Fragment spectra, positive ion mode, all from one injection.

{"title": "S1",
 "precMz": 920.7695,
 "peaks": [[441.371,9,"C30H49O2+"],[445.366,16,"C29H49O3+"],[459.381,6,"C30H51O3+"],[462.393,100,"C29H52NO3+"],[463.393,24],[476.408,11,"C30H54NO3+"]]}
Assignment: Ion formula probably C59H102NO6+. Estimated probability 0.67. RT = 12.5 min

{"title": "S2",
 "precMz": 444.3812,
 "peaks": [[95.084,12,"C7H11+"],[109.101,14,"C8H13+"],[121.100,9],[123.117,10],[133.101,12,"C10H13+"],[137.131,15,"C10H17+"],[149.131,14],[161.130,10],[163.149,12],[177.160,16],[191.179,29],[201.163,8,"C15H21+"],[203.180,22],[205.193,14,"C15H25+"],[217.194,20,"C16H25+"],[261.181,9,"C17H25O2+"],[391.330,10],[408.342,9],[408.359,8,"C29H46N+ (2 H2O lost)"],[409.343,72,"C29H45O+ (H2O + NH3 lost)"],[410.348,19],[413.336,10,"C28H45O2+ (CH5N lost)"],[425.341,36],[425.377,17],[426.346,28],[427.324,76],[427.356,100,"C29H47O2+ (NH3 lost)"],[428.356,16,"C28H46NO2+ (CH4 lost)"]]}
Assignment: Likely formula C29H46O2 ([M+NH4]+, ion C29H50NO2+). A better scan would help confirm this. Estimated probability 0.84. RT = 12.3 min

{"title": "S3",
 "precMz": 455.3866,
 "peaks": [[95.085,10,"C7H11+"],[109.101,11,"C8H13+"],[121.101,7],[123.116,7],[137.133,8,"C10H17+"],[149.132,7],[163.147,9],[181.122,100,"C11H17O2+"],[187.147,19,"C14H19+"],[191.179,10],[205.158,11,"C14H21O+"],[205.194,16,"C15H25+"],[217.159,14,"C15H21O+"],[217.193,8,"C16H25+"],[219.173,7,"C15H23O+"],[219.210,15,"C16H27+"],[231.210,8,"C17H27+"],[245.226,11,"C18H29+"],[313.286,7,"C23H37+"],[405.350,69,"C30H45+ (CH6O2 lost)"],[406.354,20],[419.329,9],[421.347,12,"C30H45O+ (CH6O lost)"],[423.361,64,"C30H47O+ (CH4O lost)"],[424.362,13],[437.340,33],[438.343,10],[439.353,14,"C30H47O2+ (CH4 lost)"]]}
Assignment: Likely formula C31H50O2 ([M+H]+, ion C31H51O2+). Class: Prenol lipids. Estimated probability 0.85. RT = 12.2 min

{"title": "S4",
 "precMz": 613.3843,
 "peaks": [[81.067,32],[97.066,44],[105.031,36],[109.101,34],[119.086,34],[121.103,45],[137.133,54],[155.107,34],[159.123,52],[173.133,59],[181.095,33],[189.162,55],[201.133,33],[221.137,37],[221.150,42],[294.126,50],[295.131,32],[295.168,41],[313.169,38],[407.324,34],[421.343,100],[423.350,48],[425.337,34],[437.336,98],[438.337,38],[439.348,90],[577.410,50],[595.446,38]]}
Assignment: Precursor loses HCl to 577.410. By mass alone: 137.133 C10H17+, 97.066 C6H9O+. No formula scored well. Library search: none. RT = 12.3 min

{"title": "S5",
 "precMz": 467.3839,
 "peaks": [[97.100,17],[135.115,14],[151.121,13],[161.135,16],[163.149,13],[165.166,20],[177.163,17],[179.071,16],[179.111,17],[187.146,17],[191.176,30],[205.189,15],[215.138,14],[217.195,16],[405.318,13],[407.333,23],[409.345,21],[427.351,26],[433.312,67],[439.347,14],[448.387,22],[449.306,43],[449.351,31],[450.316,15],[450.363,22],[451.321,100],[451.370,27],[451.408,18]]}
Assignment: Ion formula probably C30H52NaO2+. This ion alone may not settle the call. RT = 12.3 min

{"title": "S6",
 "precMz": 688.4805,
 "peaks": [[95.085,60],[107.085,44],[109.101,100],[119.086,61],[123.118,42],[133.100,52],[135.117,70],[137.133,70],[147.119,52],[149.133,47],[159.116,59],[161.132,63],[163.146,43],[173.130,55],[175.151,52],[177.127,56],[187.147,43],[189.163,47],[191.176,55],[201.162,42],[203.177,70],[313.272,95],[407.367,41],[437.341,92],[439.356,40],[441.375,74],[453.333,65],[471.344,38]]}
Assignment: By mass alone: 137.133 C10H17+. No formula scored well. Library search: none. RT = 12.4 min

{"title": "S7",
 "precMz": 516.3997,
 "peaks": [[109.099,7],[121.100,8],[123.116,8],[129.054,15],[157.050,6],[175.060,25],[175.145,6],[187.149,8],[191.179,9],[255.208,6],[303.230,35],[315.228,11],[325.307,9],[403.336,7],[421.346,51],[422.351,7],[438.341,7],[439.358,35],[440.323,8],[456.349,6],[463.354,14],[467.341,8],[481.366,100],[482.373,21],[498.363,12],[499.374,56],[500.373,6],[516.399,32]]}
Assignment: Precursor loses NH3 to 499.374, H2O + NH3 to 481.366. Candidate ion formulas, none certain: C27H54N3O6+ 0.72. Assuming C27H54N3O6+: assigned ions: 500.373 C26H50N3O6+, 499.374 C27H51N2O6+, 481.366 C27H49N2O5+, 467.341 C26H47N2O5+, 463.354 C27H47N2O4+, 421.346 C25H45N2O3+, 403.336 C25H43N2O2+, 325.307 C21H41O2+, 315.228 C16H31N2O4+, 303.230 C15H31N2O4+, 187.149 C14H19+, 175.145 C8H19N2O2+, 175.060 C7H11O5+, 157.050 C7H9O4+, 129.054 C6H9O3+, 109.099 C8H13+. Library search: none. RT = 12.5 min

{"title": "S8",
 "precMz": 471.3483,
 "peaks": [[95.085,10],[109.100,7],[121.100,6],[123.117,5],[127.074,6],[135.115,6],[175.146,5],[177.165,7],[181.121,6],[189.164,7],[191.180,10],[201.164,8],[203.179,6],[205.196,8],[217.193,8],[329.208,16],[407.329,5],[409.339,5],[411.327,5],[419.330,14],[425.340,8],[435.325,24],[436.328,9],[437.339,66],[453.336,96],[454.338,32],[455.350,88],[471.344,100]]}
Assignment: Likely formula C30H46O4 ([M+H]+, ion C30H47O4+). RT = 12.1 min

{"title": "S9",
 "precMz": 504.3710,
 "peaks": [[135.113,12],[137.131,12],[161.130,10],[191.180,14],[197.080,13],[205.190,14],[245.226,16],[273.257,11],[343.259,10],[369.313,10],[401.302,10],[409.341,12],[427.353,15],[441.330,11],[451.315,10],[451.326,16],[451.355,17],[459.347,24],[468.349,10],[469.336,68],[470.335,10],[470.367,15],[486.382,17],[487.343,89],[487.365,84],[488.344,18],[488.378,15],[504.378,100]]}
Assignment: Precursor loses NH3 to 487.343, H2O + NH3 to 469.336, 2 H2O to 468.349, CH3NO to 459.347. No formula scored well. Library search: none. RT = 12.2 min

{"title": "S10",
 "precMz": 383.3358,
 "peaks": [[95.085,7,"C7H11+"],[109.101,100,"C8H13+"],[110.104,6],[119.085,7,"C9H11+"],[121.103,7],[123.116,6],[127.113,9,"C8H15O+"],[133.102,6,"C10H13+"],[135.116,10],[147.116,8,"C11H15+"],[149.132,19],[159.117,6,"C12H15+"],[161.132,19],[163.147,12],[175.148,32,"C13H19+"],[176.151,5],[179.140,4],[187.146,5,"C14H19+"],[189.163,12],[191.180,21],[203.181,17],[205.193,5,"C15H25+"],[207.172,10,"C14H23O+"],[217.195,11,"C16H25+"],[239.236,6,"C16H31O+"],[257.228,4,"C19H29+"],[365.320,28,"C27H41+ (H2O lost)"],[366.320,10]]}
Assignment: Ion formula probably C27H43O+. Estimated probability 0.79. RT = 12.5 min

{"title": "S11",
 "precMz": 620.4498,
 "peaks": [[95.084,6,"C7H11+"],[109.100,11,"C8H13+"],[119.083,6],[123.115,5],[133.096,6],[135.118,11],[149.097,7,"C10H13O+"],[149.135,8],[159.115,6,"C12H15+"],[161.098,7],[189.163,12],[191.178,9],[199.145,7],[201.160,6],[203.180,14],[215.176,6],[237.164,7,"C18H21+"],[283.165,7,"C19H23O2+"],[293.148,7],[311.162,15,"C20H23O3+"],[312.163,6],[329.173,100,"C20H25O4+"],[330.175,11],[347.184,6,"C20H27O5+"],[407.374,6],[421.356,6],[585.450,10],[603.419,9,"C36H59O7+ (NH3 lost)"]]}
Assignment: Ion formula probably C36H62NO7+. Estimated probability 0.57. RT = 12.7 min

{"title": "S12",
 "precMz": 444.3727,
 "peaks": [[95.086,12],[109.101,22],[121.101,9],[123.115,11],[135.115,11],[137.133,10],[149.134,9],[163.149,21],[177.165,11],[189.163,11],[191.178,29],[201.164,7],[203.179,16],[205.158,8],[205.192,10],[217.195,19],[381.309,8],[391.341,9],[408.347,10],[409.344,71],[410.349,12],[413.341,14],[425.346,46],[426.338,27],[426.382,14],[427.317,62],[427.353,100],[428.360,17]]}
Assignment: Precursor loses 2 H2O to 408.347. By mass alone: 137.133 C10H17+, 109.101 C8H13+, 95.086 C7H11+. No formula scored well. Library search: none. RT = 12.3 min

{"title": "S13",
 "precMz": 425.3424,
 "peaks": [[95.085,4,"C7H11+"],[109.102,7,"C8H13+"],[121.101,5],[135.119,4],[137.133,4,"C10H17+"],[147.115,5,"C11H15+"],[149.132,4],[161.131,7],[163.147,7],[175.148,6,"C13H19+"],[177.163,6,"C13H21+"],[179.142,10,"C12H19O+"],[187.147,5,"C14H19+"],[189.165,5],[191.141,5,"C13H19O+"],[191.180,9],[201.162,6,"C15H21+"],[203.179,11],[205.159,8,"C14H21O+"],[205.196,5,"C15H25+"],[207.171,5],[217.195,8,"C16H25+"],[219.172,11,"C15H23O+"],[229.194,4,"C17H25+"],[406.355,4],[407.364,23],[408.367,5],[425.341,100,"precursor"]]}
Assignment: The ion is C29H45O2+. A better scan would help confirm this. Estimated probability 0.98. RT = 12.2 min

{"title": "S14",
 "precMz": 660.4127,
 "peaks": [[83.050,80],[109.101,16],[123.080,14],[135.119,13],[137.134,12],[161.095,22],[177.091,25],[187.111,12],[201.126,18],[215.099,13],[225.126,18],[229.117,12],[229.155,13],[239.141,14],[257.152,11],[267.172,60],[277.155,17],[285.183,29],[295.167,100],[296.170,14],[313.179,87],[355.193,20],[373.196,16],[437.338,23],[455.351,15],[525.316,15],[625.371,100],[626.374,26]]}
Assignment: Precursor loses H2O + NH3 to 625.371. Candidate ion formulas, none certain: C37H58NO9+ 0.12. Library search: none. RT = 12.2 min

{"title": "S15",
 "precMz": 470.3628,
 "peaks": [[95.085,9,"C7H11+"],[109.102,7,"C8H13+"],[123.117,7],[135.115,6],[177.162,7,"C13H21+"],[191.179,11],[203.176,10],[205.194,6,"C15H25+"],[215.178,7,"C16H23+"],[225.148,6,"C13H21O3+"],[241.157,10,"C17H21O+"],[251.126,6],[253.158,11,"C18H21O+"],[293.223,6,"C22H29+"],[335.269,9,"C25H35+"],[351.265,19,"C25H35O+"],[419.328,10],[425.342,8,"C29H45O2+ (CH3NO lost)"],[435.325,57,"C30H43O2+ (H2O + NH3 lost)"],[436.323,8,"C29H42NO2+ (CH6O lost)"],[437.342,9],[451.346,6],[452.328,7],[452.361,7],[453.336,100,"C30H45O3+ (NH3 lost)"],[454.338,15],[455.349,8],[470.363,40,"precursor"]]}
Assignment: Ion formula probably C30H48NO3+. Estimated probability 0.66. RT = 12.2 min

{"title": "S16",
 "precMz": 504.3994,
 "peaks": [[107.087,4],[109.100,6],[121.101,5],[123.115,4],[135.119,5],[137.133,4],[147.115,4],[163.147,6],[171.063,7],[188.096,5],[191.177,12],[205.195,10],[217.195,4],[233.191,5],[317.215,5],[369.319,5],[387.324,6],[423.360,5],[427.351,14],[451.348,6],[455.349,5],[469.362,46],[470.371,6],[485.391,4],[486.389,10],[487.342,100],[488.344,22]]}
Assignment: Ion formula probably C31H54NO4+. A better scan would help confirm this. Some main peaks are unassigned, so the spectrum may be mixed. RT = 12.3 min

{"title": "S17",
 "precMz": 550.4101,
 "peaks": [[107.086,14,"C8H11+"],[109.100,16,"C8H13+"],[121.100,17],[125.095,26,"C8H13O+"],[133.100,16,"C10H13+"],[135.116,23],[145.101,19,"C11H13+"],[147.117,40,"C11H15+"],[149.134,16],[159.117,26,"C12H15+"],[161.134,14],[177.126,15,"C12H17O+"],[187.148,15,"C14H19+"],[189.163,100],[191.179,22],[201.162,20,"C15H21+"],[203.179,37],[215.180,13,"C16H23+"],[219.173,20,"C15H23O+"],[249.184,19,"C16H25O2+"],[349.288,16],[367.297,16],[383.295,15],[409.308,40],[417.300,19,"C26H41O4+"],[481.365,14],[482.370,11],[515.374,19,"C32H51O5+ (H2O + NH3 lost)"]]}
Assignment: [M+NH4]+ of C32H52O6; a weak lead is alisol A 24-acetate, CC(=O)OC(C(O)CC(C)C1=C2CC(O)C3C4(C)CCC(=O)C(C)(C)C4CCC3(C)C2(C)CC1)C(C)(C)O or something close to it. Estimated probability 0.55. RT = 12.1 min.
Candidates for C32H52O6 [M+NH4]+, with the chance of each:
- 0.16 alisol A 24-acetate, CC(=O)OC(C(O)CC(C)C1=C2CC(O)C3C4(C)CCC(=O)C(C)(C)C4CCC3(C)C2(C)CC1)C(C)(C)O
- 0.05 Alisol A 23-acetate, CC(=O)OC(CC(C)C1=C2CC(O)C3C4(C)CCC(=O)C(C)(C)C4CCC3(C)C2(C)CC1)C(O)C(C)(C)O
- 0.79 other

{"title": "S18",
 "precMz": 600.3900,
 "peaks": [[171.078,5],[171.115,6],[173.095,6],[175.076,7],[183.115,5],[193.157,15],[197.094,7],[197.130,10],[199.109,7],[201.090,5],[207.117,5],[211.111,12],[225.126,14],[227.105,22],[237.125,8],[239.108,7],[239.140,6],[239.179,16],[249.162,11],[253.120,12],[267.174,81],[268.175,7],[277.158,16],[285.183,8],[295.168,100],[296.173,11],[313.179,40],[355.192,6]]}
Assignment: Candidate ion formulas, none certain: C35H54NO7+ 0.25. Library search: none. RT = 12.3 min

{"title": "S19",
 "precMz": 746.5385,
 "peaks": [[82.066,7,"C5H8N+"],[150.091,7,"C9H12NO+"],[231.210,13,"C17H27+"],[243.209,21,"C18H27+"],[260.239,22,"C18H30N+"],[261.222,29,"C18H29O+"],[272.255,18,"C16H34NO2+"],[276.230,15,"C18H30NO+"],[277.230,9],[278.247,10,"C18H32NO+"],[294.239,13,"C18H32NO2+"],[314.268,14,"C18H36NO3+"],[336.285,7],[352.284,10,"C21H38NO3+"],[441.362,8],[502.462,8,"C33H60NO2+"],[514.459,39],[515.454,8],[530.461,10],[532.470,100,"C34H62NO3+"],[533.466,22],[548.461,16,"C34H62NO4+"],[550.482,19,"C34H64NO4+"],[566.476,62,"C34H64NO5+"],[567.481,9],[694.527,20],[728.528,51,"C40H74NO10+ (H2O lost)"],[729.529,15]]}
Assignment: Likely formula C40H75NO11 ([M+H]+, ion C40H76NO11+). Estimated probability 0.86. RT = 12.5 min

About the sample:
Source given for the study: eudicotyledons
Instrument: Maxis II q-TOF
Preparation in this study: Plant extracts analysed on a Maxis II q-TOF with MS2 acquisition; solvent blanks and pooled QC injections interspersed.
Dataset: Various plant parts
Accession: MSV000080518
